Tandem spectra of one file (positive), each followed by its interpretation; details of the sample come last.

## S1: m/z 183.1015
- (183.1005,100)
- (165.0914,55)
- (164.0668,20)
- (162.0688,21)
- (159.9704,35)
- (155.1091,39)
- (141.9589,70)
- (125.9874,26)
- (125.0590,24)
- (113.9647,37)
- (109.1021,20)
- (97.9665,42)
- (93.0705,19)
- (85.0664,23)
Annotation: Tentative composition C10H15O3+. Some main peaks are unassigned, so the spectrum may be mixed. Elutes at 2.3 min.

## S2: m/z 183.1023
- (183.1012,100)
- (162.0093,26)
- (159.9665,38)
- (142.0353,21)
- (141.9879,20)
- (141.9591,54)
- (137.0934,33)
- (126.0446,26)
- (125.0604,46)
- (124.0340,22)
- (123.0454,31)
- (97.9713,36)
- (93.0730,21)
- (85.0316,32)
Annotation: Tentative composition C10H15O3+. Some main peaks are unassigned, so the spectrum may be mixed. Elutes at 2.3 min.

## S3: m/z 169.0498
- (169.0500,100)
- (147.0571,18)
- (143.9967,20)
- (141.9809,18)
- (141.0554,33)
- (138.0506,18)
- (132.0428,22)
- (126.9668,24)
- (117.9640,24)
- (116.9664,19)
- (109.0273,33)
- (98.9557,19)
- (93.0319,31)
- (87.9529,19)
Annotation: Tentative composition C8H9O4+. Some main peaks are unassigned, so the spectrum may be mixed. Elutes at 2.4 min.

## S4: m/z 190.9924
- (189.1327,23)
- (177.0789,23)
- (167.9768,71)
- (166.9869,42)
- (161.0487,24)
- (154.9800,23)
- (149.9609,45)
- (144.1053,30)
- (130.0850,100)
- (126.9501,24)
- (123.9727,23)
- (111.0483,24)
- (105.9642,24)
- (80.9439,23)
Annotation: No formula scored well. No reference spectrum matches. Elutes at 2.3 min.

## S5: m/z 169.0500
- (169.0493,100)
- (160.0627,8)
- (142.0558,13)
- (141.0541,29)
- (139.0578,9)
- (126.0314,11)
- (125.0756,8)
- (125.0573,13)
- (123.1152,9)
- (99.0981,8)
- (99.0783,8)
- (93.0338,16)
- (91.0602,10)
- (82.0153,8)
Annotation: Tentative composition C8H9O4+. Elutes at 2.4 min.

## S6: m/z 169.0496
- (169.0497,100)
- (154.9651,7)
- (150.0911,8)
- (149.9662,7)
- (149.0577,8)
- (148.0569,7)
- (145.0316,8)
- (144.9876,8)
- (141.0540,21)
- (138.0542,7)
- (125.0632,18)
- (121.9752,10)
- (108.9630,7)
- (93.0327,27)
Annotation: Tentative composition C8H9O4+. Elutes at 2.4 min.

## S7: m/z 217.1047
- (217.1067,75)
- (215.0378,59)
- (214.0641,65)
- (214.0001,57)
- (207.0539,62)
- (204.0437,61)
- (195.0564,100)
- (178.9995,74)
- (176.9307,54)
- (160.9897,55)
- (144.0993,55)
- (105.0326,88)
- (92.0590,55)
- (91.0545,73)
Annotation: Small ions: 91.0545 C7H7+. Commonly read as 91.0545 (benzyl or tropylium), though other structures fit. No formula scored well. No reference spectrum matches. Elutes at 2.4 min.

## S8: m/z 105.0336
- (105.0350,100) "C7H5O+ precursor"
- (84.9583,26)
- (79.0166,19) "C5H3O+ (loss of C2H2)"
- (77.0374,21) "C6H5+ (loss of CO)"
Annotation: Tentative composition C7H5O+. Elutes at 2.3 min.
Structure candidates for C7H4O [M+H]+, most likely first: hept-2-en-4,6-diynal, C#CC#CC=CC=O: 16% | C#CC=CC(=O)C#C (in silico): 7% | bicyclo[4.1.0]hepta-1,3,5-trien-7-one, O=c1c2ccccc12: 7% | other: 70%

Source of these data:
Species: Homo sapiens
Acquired on: maXis (Bruker Daltonics maXis series)
Study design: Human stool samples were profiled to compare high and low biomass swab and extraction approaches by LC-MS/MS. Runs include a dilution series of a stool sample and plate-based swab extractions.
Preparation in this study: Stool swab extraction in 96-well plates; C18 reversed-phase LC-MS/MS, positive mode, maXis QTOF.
This injection: material: human stool
Dataset: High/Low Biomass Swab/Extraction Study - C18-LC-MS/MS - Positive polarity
